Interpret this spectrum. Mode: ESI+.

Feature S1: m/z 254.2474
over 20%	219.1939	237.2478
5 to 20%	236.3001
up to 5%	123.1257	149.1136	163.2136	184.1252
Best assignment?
Composition C16H32NO+; not identified further. A better scan would help confirm this. Much of the strong signal is not assigned to this ion. Elutes at 10.1 min.

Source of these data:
Organism or sample type: Homo sapiens
MS platform: LTQ Orbitrap Velos
Preparation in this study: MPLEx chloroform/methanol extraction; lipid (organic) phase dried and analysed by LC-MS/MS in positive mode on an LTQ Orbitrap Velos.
Run details: time: 3 hours; treatment: MERS-CoV delta4b mutant infection; material: Calu-3 2B4 cells; method: lipidomics, positive mode
Dataset: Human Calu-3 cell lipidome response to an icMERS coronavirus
